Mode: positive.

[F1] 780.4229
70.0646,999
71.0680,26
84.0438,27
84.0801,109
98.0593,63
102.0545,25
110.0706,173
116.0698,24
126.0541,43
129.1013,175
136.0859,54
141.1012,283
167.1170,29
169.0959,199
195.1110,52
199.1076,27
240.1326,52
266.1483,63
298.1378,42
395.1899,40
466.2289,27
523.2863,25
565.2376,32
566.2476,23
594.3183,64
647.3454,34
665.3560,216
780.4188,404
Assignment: Low-mass fragments fit 141.1012 C7H13N2O+, 136.0859 C7H10N3+, 129.1013 C6H13N2O+, 84.0801 C5H10N+, 70.0646 C4H8N+. It comes off at 3.1 min.

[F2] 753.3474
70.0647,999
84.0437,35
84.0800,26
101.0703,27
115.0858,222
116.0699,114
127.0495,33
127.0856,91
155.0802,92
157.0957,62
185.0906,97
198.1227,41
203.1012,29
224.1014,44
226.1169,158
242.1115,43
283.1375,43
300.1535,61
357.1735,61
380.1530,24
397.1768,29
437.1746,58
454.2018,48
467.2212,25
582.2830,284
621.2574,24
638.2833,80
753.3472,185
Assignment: Low-mass fragments fit 116.0699 C5H10NO2+, 115.0858 C5H11N2O+, 70.0647 C4H8N+. Candidate ion formulas, none certain: C30H53N6O16+, score 0.26. It comes off at 3.2 min.

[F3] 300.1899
70.0647,999 (C4H8N+)
72.0803,37
86.0958,241 (C5H12N+)
98.0592,21
183.1479,77 (C10H19N2O+)
187.1063,730 (C8H15N2O3+)
211.1424,102 (C11H19N2O2+)
300.1893,208 (C14H26N3O4+ precursor)
Assignment: C14H26N3O4+; most likely C14H25N3O4 as [M+H]+. No structure assigned. Class: Carboxylic acids and derivatives. It comes off at 3.3 min.
Chance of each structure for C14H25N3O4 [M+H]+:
- Ile-Pro-Ala, CCC(C)C(N)C(=O)N1CCCC1C(=O)NC(C)C(=O)O 0.16
- Leu-Pro-Ala, CC(C)CC(N)C(=O)N1CCCC1C(=O)NC(C)C(=O)O 0.11
- not listed 0.73

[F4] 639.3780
70.0647,999 (C4H8N+)
72.0803,36
84.0439,42 (C4H6NO+)
84.0802,231 (C5H10N+)
86.0957,155 (C5H12N+)
110.0706,45 (C5H8N3+)
115.0857,24
129.1013,152 (C6H13N2O+)
130.0855,51 (C6H12NO2+)
141.0649,26
141.1012,183 (C7H13N2O+)
147.1121,75 (C6H15N2O2+)
169.0961,160 (C8H13N2O2+)
183.1477,77 (C10H19N2O+)
195.0753,21
211.1431,50 (C11H19N2O2+)
226.1535,43 (C11H20N3O2+)
236.1741,21
244.1640,139 (C11H22N3O3+)
264.1695,46 (C14H22N3O2+)
325.1847,30
341.1826,30
358.2079,29
396.2205,82 (C18H30N5O5+)
621.3762,26
639.3798,728 (C29H51N8O8+ precursor)
Assignment: [M+H]+ of C29H50N8O8; a weak lead is CC(C)CC(NC(=O)C1CCCN1C(=O)C(C)N)C(=O)NC(CC(N)=O)C(=O)N1CCCC1C(=O)NC(CCCCN)C(=O)O or something close to it. It comes off at 3.2 min.
Chance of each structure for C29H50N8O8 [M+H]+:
- CC(C)CC(NC(=O)C1CCCN1C(=O)C(C)N)C(=O)NC(CC(N)=O)C(=O)N1CCCC1C(=O)NC(CCCCN)C(=O)O 0.35
- not listed 0.65

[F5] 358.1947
69.0695,24
70.0647,999 (C4H8N+)
72.0802,29
84.0439,27
84.0802,78 (C5H10N+)
86.0958,190 (C5H12N+)
129.1015,87 (C6H13N2O+)
183.1476,29
211.1429,53 (C11H19N2O2+)
245.1112,512 (C10H17N2O5+)
358.1939,149 (C16H28N3O6+ precursor)
Assignment: [M+H]+ of C16H27N3O6; a weak lead is Ile-Pro-Glu, CCC(C)C(N)C(=O)N1CCCC1C(=O)NC(CCC(=O)O)C(=O)O or something close to it. It comes off at 3.2 min.
Chance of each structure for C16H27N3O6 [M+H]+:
- Ile-Pro-Glu, CCC(C)C(N)C(=O)N1CCCC1C(=O)NC(CCC(=O)O)C(=O)O 0.13
- Leu-Pro-Glu, CC(C)CC(N)C(=O)N1CCCC1C(=O)NC(CCC(=O)O)C(=O)O 0.10
- not listed 0.77

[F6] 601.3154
56.0493,42 (C3H6N+)
69.0693,33
70.0647,221 (C4H8N+)
74.0594,26
84.0437,229 (C4H6NO+)
84.0802,977 (C5H10N+)
86.0958,371 (C5H12N+)
102.0543,104 (C4H8NO2+)
111.0908,71 (C6H11N2+)
112.0748,25
120.0647,53 (C4H10NO3+)
129.0652,50 (C5H9N2O2+)
129.1013,969 (C6H13N2O+)
139.0856,103 (C7H11N2O+)
152.1421,30
157.0959,25
177.1012,39
195.1115,109 (C10H15N2O2+)
197.1270,58 (C10H17N2O2+)
205.0956,99 (C11H13N2O2+)
215.1373,71 (C10H19N2O3+)
222.1220,232 (C11H16N3O2+)
223.1072,35
240.1323,276 (C11H18N3O3+)
243.1320,30
268.1277,24
286.1365,60
323.1692,34
333.1527,33
341.1795,24
351.1628,124
369.1738,266
454.2619,146
464.2452,45
482.2570,466 (C22H36N5O7+)
601.3139,999 (C26H45N6O10+ precursor)
Assignment: C26H45N6O10+; most likely C26H44N6O10 as [M+H]+. No structure assigned. It comes off at 3.3 min.
Chance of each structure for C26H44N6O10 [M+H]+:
- CCC(C)C(NC(=O)C(CCC(=O)O)NC(=O)C(CCCCN)NC(=O)C1CCC(=O)N1)C(=O)NC(C(=O)O)C(C)O (in silico) 0.12
- not listed 0.88

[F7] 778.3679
70.0647,920 (C4H8N+)
83.0597,59 (C4H7N2+)
84.0438,72 (C4H6NO+)
93.0441,47 (C5H5N2+)
95.0598,40 (C5H7N2+)
102.0543,60 (C4H8NO2+)
109.0751,19
110.0705,748 (C5H8N3+)
136.0860,272 (C7H10N3+)
141.1013,132 (C7H13N2O+)
156.0758,41 (C6H10N3O2+)
162.1016,32
164.0808,38 (C8H10N3O+)
169.0959,90 (C8H13N2O2+)
176.0807,28
199.1061,98 (C9H15N2O3+)
215.1374,98 (C10H19N2O3+)
221.1014,76
227.1006,116 (C10H15N2O4+)
235.1172,36
241.0803,20
249.0966,47 (C11H13N4O3+)
267.1063,58
280.1274,24
298.1372,25
316.1750,23
334.1853,19
352.1953,38
356.1426,50
373.1693,28
481.2385,25
536.2421,62
564.2365,315 (C24H34N7O9+)
760.3566,34
778.3662,999 (C34H52N9O12+ precursor)
Assignment: C34H52N9O12+; most likely C34H51N9O12 as [M+H]+. No structure assigned. It comes off at 3.1 min.

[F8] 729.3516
70.0647,999 (C4H8N+)
83.0597,48 (C4H7N2+)
84.0438,46 (C4H6NO+)
84.0801,27
86.0957,100 (C5H12N+)
98.0593,68 (C5H8NO+)
115.0856,23
124.0861,664 (C6H10N3+)
126.0541,45 (C6H8NO2+)
127.0857,97 (C6H11N2O+)
129.1012,34
130.0486,22
136.0748,178 (C8H10NO+)
147.0754,34
152.0803,25
155.0803,79 (C7H11N2O2+)
183.1478,62 (C10H19N2O+)
190.0961,28
211.1429,20
227.1123,223 (C9H15N4O3+)
233.1265,43 (C13H17N2O2+)
235.1172,58 (C11H15N4O2+)
242.1268,61 (C14H16N3O+)
244.1270,90 (C10H18N3O4+)
261.1205,24
263.1116,33
281.1217,35
338.1425,22
356.1540,46
654.3182,45 (C32H44N7O8+)
711.3412,22
729.3503,508 (C34H49N8O10+ precursor)
Assignment: C34H49N8O10+; most likely C34H48N8O10 as [M+H]+. No structure assigned. It comes off at 3.3 min.

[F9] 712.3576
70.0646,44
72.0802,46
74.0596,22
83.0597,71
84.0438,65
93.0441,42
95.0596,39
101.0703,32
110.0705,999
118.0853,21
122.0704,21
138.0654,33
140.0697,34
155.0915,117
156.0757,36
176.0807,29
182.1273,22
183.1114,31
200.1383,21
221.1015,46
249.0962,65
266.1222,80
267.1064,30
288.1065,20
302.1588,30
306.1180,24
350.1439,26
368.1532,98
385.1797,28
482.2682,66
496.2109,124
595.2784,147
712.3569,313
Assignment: Candidate ion formulas, none certain: C39H47FN7O5+, score 0.77; C30H50N9O11+, score 0.13. Top candidate: [M+H]+ of C39H46FN7O5. If C39H47FN7O5+: peaks explained: 368.1532 C24H19FN3+, 266.1222 C11H16N5O3+, 249.0962 C11H13N4O3+, 221.1015 C10H13N4O2+, 155.0915 C6H11N4O+, 110.0705 C5H8N3+, 93.0441 C5H5N2+, 84.0438 C4H6NO+, 83.0597 C4H7N2+, 72.0802 C4H10N+, 70.0646 C4H8N+. It comes off at 3.2 min.

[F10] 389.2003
56.0493,22
70.0647,655 (C4H8N+)
72.0802,84 (C4H10N+)
83.0598,28
84.0438,266 (C4H6NO+)
84.0802,47 (C5H10N+)
86.0958,999 (C5H12N+)
96.0437,43 (C5H6NO+)
102.0543,210 (C4H8NO2+)
110.0705,244 (C5H8N3+)
124.0384,57 (C6H6NO2+)
129.0649,64 (C5H9N2O2+)
129.1012,23
132.1010,38
141.0649,116 (C6H9N2O2+)
141.1011,40 (C7H13N2O+)
159.0751,147 (C6H11N2O3+)
187.0699,183 (C7H11N2O4+)
197.1272,29
199.1063,23
203.1376,278 (C9H19N2O3+)
215.1376,80 (C10H19N2O3+)
240.0958,47 (C10H14N3O4+)
272.1590,25
300.1537,75 (C13H22N3O5+)
354.1678,164
371.1886,38
Assignment: C16H29N4O7+; most likely C16H28N4O7 as [M+H]+. No structure assigned. A better scan would help confirm this. It comes off at 3.2 min.

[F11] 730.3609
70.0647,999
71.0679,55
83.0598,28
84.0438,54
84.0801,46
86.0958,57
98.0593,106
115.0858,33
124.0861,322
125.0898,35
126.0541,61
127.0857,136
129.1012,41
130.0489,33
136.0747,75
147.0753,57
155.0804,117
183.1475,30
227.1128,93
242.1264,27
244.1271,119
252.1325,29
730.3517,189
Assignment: Low-mass fragments fit 155.0804 C7H11N2O2+, 147.0753 C5H11N2O3+, 136.0747 C8H10NO+, 127.0857 C6H11N2O+, 126.0541 C6H8NO2+, 124.0861 C6H10N3+, 98.0593 C5H8NO+, 86.0958 C5H12N+, 84.0438 C4H6NO+, 70.0647 C4H8N+. It comes off at 3.3 min.

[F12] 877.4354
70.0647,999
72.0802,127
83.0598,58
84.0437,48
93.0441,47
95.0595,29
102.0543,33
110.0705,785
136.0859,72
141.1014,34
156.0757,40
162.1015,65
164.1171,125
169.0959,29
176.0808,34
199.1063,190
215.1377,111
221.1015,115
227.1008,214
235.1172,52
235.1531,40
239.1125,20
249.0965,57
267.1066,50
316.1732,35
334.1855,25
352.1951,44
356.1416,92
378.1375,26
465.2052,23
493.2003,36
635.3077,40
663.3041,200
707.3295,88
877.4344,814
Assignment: Low-mass fragments fit 136.0859 C7H10N3+, 110.0705 C5H8N3+, 83.0598 C4H7N2+, 72.0802 C4H10N+, 70.0647 C4H8N+. It comes off at 3.3 min.

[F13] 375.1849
56.0493,80 (C3H6N+)
69.0693,84 (C5H9+)
70.0283,277 (C3H4NO+)
70.0646,495 (C4H8N+)
72.0802,351 (C4H10N+)
84.0437,811 (C4H6NO+)
84.0802,415 (C5H10N+)
86.0957,999 (C5H12N+)
87.0547,522 (C3H7N2O+)
88.0386,156 (C3H6NO2+)
98.0230,129 (C4H4NO2+)
102.0542,611 (C4H8NO2+)
120.0799,156 (C8H10N+)
127.0854,124 (C6H11N2O+)
129.1013,235 (C6H13N2O+)
132.1010,309 (C6H14NO2+)
136.0383,154 (C7H6NO2+)
139.0490,120 (C6H7N2O2+)
157.0596,208 (C6H9N2O3+)
157.1326,117 (C8H17N2O+)
169.0596,112 (C7H9N2O3+)
171.0749,89 (C7H11N2O3+)
181.0595,159 (C8H9N2O3+)
185.0538,95 (C7H9N2O4+)
185.1269,75 (C9H17N2O2+)
191.1012,69 (C7H15N2O4+)
199.0696,193 (C8H11N2O4+)
209.0546,96
216.0961,435 (C8H14N3O4+)
226.0807,321 (C9H12N3O4+)
243.1318,89 (C11H19N2O4+)
244.0906,590 (C9H14N3O5+)
277.1158,72 (C14H17N2O4+)
294.1424,180 (C14H20N3O4+)
341.1315,111
358.1577,64 (C15H24N3O7+)
Assignment: [M+H]+ of C15H26N4O7; a weak lead is Asn-Glu-Ile, CCC(C)C(NC(=O)C(CCC(=O)O)NC(=O)C(N)CC(N)=O)C(=O)O or something close to it. It comes off at 3.2 min.
Chance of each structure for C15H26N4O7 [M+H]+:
- Asn-Glu-Ile, CCC(C)C(NC(=O)C(CCC(=O)O)NC(=O)C(N)CC(N)=O)C(=O)O 0.34
- Asn-Glu-Leu, CC(C)CC(NC(=O)C(CCC(=O)O)NC(=O)C(N)CC(N)=O)C(=O)O 0.03
- not listed 0.63

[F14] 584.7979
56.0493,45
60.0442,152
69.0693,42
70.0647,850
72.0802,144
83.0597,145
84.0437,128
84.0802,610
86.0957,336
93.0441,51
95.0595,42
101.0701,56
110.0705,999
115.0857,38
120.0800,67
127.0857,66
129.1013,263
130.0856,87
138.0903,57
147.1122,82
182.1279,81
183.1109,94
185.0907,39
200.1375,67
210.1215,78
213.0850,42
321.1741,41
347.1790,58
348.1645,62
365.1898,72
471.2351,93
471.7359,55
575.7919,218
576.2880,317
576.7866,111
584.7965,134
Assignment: Low-mass fragments fit 130.0856 C6H12NO2+, 129.1013 C6H13N2O+, 127.0857 C6H11N2O+, 120.0800 C8H10N+, 101.0701 C4H9N2O+, 93.0441 C5H5N2+, 86.0957 C5H12N+, 84.0802 C5H10N+, 84.0437 C4H6NO+, 83.0597 C4H7N2+, 72.0802 C4H10N+, 70.0647 C4H8N+, 60.0442 C2H6NO+. It comes off at 3.2 min.

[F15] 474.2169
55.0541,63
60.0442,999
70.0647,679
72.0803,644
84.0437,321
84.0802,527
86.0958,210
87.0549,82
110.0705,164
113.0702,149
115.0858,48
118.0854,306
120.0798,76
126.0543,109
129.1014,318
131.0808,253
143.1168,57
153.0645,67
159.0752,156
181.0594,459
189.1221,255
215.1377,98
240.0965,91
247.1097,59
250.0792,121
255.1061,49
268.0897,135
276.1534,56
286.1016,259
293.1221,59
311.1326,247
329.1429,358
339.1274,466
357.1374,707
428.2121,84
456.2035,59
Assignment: Low-mass fragments fit 159.0752 C6H11N2O3+, 131.0808 C5H11N2O2+, 129.1014 C6H13N2O+, 126.0543 C6H8NO2+, 120.0798 C8H10N+, 118.0854 C5H12NO2+, 113.0702 C5H9N2O+, 110.0705 C5H8N3+, 87.0549 C3H7N2O+, 86.0958 C5H12N+, 84.0802 C5H10N+, 84.0437 C4H6NO+, 72.0803 C4H10N+, 70.0647 C4H8N+, 60.0442 C2H6NO+, 55.0541 C4H7+. Candidate ion formulas, none certain: C19H32N5O9+, score 0.39. It comes off at 3.3 min.

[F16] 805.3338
56.0493,65 (C3H6N+)
60.0442,45 (C2H6NO+)
70.0283,25
70.0647,625 (C4H8N+)
84.0802,969 (C5H10N+)
88.0386,98 (C3H6NO2+)
104.0521,79 (C4H10NS+)
129.1013,999 (C6H13N2O+)
139.0857,27
171.0751,27
184.1066,29
185.0907,97
209.0906,67
213.0853,162
219.0779,33
221.0934,23
226.1167,175 (C10H16N3O3+)
244.1271,80 (C10H18N3O4+)
355.1573,43
373.1674,49
433.1719,96
585.2471,32
716.2847,36
805.3325,795 (C32H53N8O14S+ precursor)
Assignment: C32H53N8O14S+; most likely C32H52N8O14S as [M+H]+. No structure assigned. It comes off at 3.4 min.
Chance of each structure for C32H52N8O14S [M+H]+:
- CSCCC(NC(=O)C(CC(=O)O)NC(=O)C1CCCN1C(=O)C(CCC(=O)O)NC(=O)C(CCCCN)NC(=O)C(N)CC(=O)O)C(=O)NC(C)C(=O)O (in silico) 0.07
- CSCCC(NC(=O)C(CC(=O)O)NC(=O)C1CCCN1C(=O)C(CCCCN)NC(=O)C(CC(=O)O)NC(=O)C(CO)NC(C)=O)C(=O)NC(C)C(=O)O 0.06
- not listed 0.87

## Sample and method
Sample origin: Homo sapiens
Acquired on: Q Exactive
Sample: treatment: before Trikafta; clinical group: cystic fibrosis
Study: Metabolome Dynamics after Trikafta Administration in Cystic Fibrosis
Keywords: Cystic fibrosis, TRIKAFTA
Accession: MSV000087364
